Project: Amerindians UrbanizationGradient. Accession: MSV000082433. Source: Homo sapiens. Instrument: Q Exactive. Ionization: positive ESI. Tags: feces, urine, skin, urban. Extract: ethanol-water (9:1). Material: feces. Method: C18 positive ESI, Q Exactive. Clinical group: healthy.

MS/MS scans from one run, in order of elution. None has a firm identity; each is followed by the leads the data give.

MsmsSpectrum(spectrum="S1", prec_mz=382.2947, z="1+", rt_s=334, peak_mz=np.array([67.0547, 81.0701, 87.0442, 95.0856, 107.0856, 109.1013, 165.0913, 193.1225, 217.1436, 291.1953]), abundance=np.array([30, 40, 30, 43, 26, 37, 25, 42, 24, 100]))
Ion formula probably C22H40NO4+. Estimated probability 0.53.

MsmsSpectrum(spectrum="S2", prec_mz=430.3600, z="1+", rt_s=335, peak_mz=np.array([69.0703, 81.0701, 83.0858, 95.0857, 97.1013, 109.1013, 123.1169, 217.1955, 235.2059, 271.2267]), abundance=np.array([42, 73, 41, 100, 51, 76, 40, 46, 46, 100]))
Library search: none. No formula scored well. By mass alone: 109.1013 C8H13+, 97.1013 C7H13+, 95.0857 C7H11+, 81.0701 C6H9+, 69.0703 C5H9+.

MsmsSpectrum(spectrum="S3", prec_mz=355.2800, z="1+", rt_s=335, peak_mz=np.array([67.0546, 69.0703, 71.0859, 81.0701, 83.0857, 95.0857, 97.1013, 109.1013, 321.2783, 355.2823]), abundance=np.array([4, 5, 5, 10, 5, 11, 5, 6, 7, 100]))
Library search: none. No formula scored well. By mass alone: 109.1013 C8H13+, 95.0857 C7H11+, 83.0857 C6H11+, 81.0701 C6H9+, 69.0703 C5H9+.

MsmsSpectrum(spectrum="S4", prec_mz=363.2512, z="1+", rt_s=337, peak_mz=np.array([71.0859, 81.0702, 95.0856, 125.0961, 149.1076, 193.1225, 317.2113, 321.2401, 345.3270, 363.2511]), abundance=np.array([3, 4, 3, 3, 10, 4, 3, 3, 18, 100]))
Ion formula probably C20H36NaO4+. This ion alone may not settle the call. Estimated probability 0.62.

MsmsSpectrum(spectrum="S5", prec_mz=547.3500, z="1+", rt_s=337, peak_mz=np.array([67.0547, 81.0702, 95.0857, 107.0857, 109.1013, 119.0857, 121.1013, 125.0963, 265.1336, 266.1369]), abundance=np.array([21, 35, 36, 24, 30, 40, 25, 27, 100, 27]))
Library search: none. Candidate ion formulas, none certain: C27H52N2O7P+ 0.08. By mass alone: 119.0857 C9H11+, 109.1013 C8H13+, 107.0857 C8H11+, 95.0857 C7H11+, 81.0702 C6H9+.

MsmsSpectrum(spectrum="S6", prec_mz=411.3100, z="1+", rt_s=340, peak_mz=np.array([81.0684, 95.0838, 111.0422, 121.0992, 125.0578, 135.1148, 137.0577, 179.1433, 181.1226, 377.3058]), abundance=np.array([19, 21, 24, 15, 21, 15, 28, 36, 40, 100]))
Ion formula probably C24H43O5+. This ion alone may not settle the call.

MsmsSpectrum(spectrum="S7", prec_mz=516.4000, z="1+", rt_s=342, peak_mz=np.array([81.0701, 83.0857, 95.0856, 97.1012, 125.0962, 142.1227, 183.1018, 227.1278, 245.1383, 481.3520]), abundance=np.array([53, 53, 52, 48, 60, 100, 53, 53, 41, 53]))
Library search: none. Candidate ion formulas, none certain: C27H54N3O6+ 0.20. By mass alone: 97.1012 C7H13+, 95.0856 C7H11+, 83.0857 C6H11+, 81.0701 C6H9+.

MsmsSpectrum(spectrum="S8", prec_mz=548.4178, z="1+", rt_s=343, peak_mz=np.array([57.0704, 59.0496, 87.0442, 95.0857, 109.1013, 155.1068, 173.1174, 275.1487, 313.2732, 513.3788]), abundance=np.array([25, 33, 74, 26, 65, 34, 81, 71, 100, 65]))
Ion formula probably C29H58NO8+. This ion alone may not settle the call. Estimated probability 0.60.

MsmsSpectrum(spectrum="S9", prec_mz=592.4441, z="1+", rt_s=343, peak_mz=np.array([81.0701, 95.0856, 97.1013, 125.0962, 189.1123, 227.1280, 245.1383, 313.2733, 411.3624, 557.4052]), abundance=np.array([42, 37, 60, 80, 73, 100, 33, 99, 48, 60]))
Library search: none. Candidate ion formulas, none certain: C31H62NO9+ 0.13. Neutral losses: H2O + NH3 to 557.4052. By mass alone: 97.1013 C7H13+, 95.0856 C7H11+, 81.0701 C6H9+.

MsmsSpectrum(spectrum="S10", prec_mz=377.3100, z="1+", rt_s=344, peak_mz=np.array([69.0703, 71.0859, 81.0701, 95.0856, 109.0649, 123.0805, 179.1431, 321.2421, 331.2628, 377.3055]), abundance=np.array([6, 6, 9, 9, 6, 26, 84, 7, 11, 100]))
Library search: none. Candidate ion formulas, none certain: C21H45O3S+ 0.11. By mass alone: 95.0856 C7H11+, 81.0701 C6H9+, 71.0859 C5H11+, 69.0703 C5H9+.

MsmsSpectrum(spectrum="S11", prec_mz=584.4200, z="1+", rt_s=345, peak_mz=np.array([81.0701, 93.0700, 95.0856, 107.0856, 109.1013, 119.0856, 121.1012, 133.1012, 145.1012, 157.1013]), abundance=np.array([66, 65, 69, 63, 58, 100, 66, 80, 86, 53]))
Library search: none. No formula scored well. By mass alone: 145.1012 C11H13+, 119.0856 C9H11+, 95.0856 C7H11+, 93.0700 C7H9+, 81.0701 C6H9+.

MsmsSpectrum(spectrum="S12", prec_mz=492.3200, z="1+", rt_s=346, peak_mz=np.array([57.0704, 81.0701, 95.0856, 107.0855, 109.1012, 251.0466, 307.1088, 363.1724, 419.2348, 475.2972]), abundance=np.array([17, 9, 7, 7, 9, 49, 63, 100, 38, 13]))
[M+NH4]+ of C28H43O4P; best candidate, uncertain: bis(2,4-ditert-butylphenyl) hydrogen phosphate, CC(C)(C)c1ccc(OP(=O)(O)Oc2ccc(C(C)(C)C)cc2C(C)(C)C)c(C(C)(C)C)c1. Likely class: Organic phosphoric acids and derivatives. Estimated probability 0.61.
Chance of each structure for C28H43O4P [M+NH4]+: bis(2,4-ditert-butylphenyl) hydrogen phosphate, CC(C)(C)c1ccc(OP(=O)(O)Oc2ccc(C(C)(C)C)cc2C(C)(C)C)c(C(C)(C)C)c1 (61%); bis(2,6-ditert-butylphenyl) hydrogen phosphate, CC(C)(C)c1cccc(C(C)(C)C)c1OP(=O)(O)Oc1c(C(C)(C)C)cccc1C(C)(C)C (4%); bis(3,5-ditert-butylphenyl) hydrogen phosphate, CC(C)(C)c1cc(OP(=O)(O)Oc2cc(C(C)(C)C)cc(C(C)(C)C)c2)cc(C(C)(C)C)c1 (3%); not listed (32%)

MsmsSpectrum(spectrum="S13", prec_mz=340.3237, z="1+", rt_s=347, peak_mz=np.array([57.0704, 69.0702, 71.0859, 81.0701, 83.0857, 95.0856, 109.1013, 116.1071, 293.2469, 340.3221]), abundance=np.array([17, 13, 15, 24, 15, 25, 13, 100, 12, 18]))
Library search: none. No formula scored well. By mass alone: 95.0856 C7H11+, 83.0857 C6H11+, 81.0701 C6H9+, 71.0859 C5H11+, 57.0704 C4H9+.

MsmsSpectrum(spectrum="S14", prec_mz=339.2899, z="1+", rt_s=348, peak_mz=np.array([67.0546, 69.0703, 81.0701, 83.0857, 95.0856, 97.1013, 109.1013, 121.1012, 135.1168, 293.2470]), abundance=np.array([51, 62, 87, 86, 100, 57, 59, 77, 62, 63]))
Ion C21H39O3+, likely [M+H-H2O]+ of C21H40O4; structure open. Likely class: Glycerolipids. Estimated probability 0.90.

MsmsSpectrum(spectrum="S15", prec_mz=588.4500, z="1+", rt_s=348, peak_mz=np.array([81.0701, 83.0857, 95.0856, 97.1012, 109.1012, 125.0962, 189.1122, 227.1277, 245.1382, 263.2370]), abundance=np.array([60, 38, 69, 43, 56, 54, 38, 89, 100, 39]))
Ion formula probably C32H62NO8+. This scan alone may not settle the call. Estimated probability 0.53.

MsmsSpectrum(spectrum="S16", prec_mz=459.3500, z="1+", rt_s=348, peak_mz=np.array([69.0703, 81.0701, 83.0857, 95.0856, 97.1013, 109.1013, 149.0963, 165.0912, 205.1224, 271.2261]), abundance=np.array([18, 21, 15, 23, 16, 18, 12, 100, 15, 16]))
Ion C29H47O4+, likely [M+H]+ of C29H46O4; structure open. Likely class: Prenol lipids. Estimated probability 0.70.
Chance of each structure for C29H46O4 [M+H]+: CC(=CCCC(C)CCCC(C)CCCC1(C)CCc2c(C)c(O)c(C)c(C)c2O1)C(=O)O (in silico) (14%); Cc1c(C)c2c(c(C=O)c1O)CCC(C)(C(=O)CCC(C)CCCC(C)CCCC(C)C)O2 (10%); not listed (76%)

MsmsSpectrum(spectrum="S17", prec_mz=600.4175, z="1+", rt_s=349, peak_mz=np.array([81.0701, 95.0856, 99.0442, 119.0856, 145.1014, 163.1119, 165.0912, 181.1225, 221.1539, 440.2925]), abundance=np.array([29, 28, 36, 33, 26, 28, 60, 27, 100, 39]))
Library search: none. Candidate ion formulas, none certain: C36H59NO4P+ 0.22. By mass alone: 145.1014 C11H13+, 119.0856 C9H11+, 95.0856 C7H11+, 81.0701 C6H9+.

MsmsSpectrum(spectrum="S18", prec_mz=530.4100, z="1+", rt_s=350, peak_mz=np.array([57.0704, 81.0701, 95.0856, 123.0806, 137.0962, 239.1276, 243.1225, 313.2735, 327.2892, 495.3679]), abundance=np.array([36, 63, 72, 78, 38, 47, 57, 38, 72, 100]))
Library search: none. No formula scored well. By mass alone: 95.0856 C7H11+, 81.0701 C6H9+, 57.0704 C4H9+.

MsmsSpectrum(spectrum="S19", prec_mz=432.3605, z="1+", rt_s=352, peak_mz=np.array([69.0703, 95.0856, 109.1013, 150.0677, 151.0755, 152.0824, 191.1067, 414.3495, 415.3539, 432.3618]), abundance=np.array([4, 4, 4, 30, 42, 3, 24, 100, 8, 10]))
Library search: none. Candidate ion formulas, none certain: C26H46N3O2+ 0.52. Top candidate: [M+H]+ of C26H45N3O2. Neutral losses: H2O to 414.3495.

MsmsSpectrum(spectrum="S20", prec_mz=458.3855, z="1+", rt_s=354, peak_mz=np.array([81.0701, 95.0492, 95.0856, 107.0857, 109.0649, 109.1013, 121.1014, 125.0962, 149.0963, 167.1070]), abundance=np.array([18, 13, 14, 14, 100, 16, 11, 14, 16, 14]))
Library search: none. Candidate ion formulas, none certain: C26H52NO5+ 0.73. By mass alone: 149.0963 C10H13O+, 109.1013 C8H13+, 107.0857 C8H11+, 95.0856 C7H11+, 81.0701 C6H9+.

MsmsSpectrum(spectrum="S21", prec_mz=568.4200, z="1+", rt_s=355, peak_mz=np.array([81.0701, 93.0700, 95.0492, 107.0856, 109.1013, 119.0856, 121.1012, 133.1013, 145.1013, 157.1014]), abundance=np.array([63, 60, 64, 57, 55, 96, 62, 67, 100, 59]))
Ion formula probably C30H59NNaO7+. This ion alone may not settle the call. Estimated probability 0.88.

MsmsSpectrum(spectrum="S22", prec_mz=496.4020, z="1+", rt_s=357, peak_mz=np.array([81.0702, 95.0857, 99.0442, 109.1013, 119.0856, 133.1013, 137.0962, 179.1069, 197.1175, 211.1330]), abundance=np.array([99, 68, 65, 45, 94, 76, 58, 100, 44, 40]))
Ion formula probably C29H54NO5+. This ion alone may not settle the call. Estimated probability 0.76.

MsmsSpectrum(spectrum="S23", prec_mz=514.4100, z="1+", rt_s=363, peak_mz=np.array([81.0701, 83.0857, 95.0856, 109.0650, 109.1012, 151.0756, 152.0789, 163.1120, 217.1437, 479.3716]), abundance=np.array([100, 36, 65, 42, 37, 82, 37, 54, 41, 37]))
Ion formula probably C29H56NO6+. Estimated probability 0.55.

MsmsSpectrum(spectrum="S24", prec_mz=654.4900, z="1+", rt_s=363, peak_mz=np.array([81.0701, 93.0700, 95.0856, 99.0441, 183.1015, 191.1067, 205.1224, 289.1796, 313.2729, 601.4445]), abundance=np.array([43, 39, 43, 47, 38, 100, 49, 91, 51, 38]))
Ion formula probably C35H69NNaO8+. This ion alone may not settle the call. Estimated probability 0.83.

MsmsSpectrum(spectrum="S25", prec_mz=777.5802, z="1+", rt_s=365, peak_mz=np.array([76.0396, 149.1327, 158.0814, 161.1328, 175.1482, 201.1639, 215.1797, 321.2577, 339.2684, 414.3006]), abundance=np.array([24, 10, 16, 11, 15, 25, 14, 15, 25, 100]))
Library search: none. No formula scored well. By mass alone: 161.1328 C12H17+, 158.0814 C7H12NO3+, 149.1327 C11H17+, 76.0396 C2H6NO2+.

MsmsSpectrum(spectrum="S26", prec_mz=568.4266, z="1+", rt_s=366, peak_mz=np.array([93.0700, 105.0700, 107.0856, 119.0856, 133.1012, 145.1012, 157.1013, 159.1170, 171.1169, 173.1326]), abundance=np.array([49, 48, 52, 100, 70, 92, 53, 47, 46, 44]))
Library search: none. Candidate ion formulas, none certain: C38H54N3O+ 0.09. By mass alone: 157.1013 C12H13+, 145.1012 C11H13+, 119.0856 C9H11+, 107.0856 C8H11+, 93.0700 C7H9+.

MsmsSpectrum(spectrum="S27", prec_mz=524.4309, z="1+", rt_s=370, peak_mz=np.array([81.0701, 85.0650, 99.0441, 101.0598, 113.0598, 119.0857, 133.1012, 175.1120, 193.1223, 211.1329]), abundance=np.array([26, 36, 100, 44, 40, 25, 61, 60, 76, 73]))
Ion C31H58NO5+, likely [M+NH4]+ of C31H54O5; structure open. Estimated probability 0.81.

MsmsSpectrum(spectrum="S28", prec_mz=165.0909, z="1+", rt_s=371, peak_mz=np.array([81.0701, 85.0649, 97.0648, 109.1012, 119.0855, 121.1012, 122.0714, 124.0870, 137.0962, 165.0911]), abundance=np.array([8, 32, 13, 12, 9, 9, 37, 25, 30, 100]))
Composition C10H13O2+; not identified further. Estimated probability 1.00.

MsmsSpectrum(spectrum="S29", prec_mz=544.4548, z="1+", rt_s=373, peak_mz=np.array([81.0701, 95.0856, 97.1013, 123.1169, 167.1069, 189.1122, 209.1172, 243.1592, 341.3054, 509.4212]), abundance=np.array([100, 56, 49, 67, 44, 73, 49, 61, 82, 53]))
Ion formula probably C31H62NO6+.

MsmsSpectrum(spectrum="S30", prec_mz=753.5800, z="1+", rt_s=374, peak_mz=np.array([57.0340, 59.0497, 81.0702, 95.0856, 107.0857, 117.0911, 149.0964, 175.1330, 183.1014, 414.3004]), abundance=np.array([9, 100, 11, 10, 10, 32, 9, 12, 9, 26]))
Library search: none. Candidate ion formulas, none certain: C51H77O4+ 0.32. By mass alone: 149.0964 C10H13O+, 107.0857 C8H11+, 95.0856 C7H11+, 81.0702 C6H9+, 59.0497 C3H7O+.

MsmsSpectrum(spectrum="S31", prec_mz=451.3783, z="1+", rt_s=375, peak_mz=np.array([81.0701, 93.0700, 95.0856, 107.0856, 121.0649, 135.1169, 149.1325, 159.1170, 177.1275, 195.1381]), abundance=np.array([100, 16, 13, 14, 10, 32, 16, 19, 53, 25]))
Ion C28H51O4+, likely [M+H]+ of C28H50O4; structure open. Estimated probability 0.80.

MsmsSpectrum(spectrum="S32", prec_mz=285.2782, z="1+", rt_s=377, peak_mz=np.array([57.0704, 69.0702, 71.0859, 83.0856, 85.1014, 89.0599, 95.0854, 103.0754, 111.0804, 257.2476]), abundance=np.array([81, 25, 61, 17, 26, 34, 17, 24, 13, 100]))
A weak lead: FA 16:0 ethyl ester, C18H36O2, [M+H]+. Estimated probability 0.64.

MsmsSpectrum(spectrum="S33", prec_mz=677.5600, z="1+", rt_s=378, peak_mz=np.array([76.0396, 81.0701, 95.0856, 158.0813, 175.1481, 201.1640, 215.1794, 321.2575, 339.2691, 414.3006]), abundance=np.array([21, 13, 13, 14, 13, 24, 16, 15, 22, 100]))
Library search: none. Candidate ion formulas, none certain: C37H78N2O6P+ 0.29; C44H73N2O3+ 0.10. By mass alone: 95.0856 C7H11+, 81.0701 C6H9+, 76.0396 C2H6NO2+.

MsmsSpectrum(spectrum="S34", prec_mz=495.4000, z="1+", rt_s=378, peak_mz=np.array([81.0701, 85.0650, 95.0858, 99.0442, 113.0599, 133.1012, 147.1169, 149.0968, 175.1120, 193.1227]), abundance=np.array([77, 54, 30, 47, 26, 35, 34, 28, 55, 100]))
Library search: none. No formula scored well. By mass alone: 149.0968 C10H13O+, 147.1169 C11H15+, 95.0858 C7H11+, 85.0650 C5H9O+, 81.0701 C6H9+.
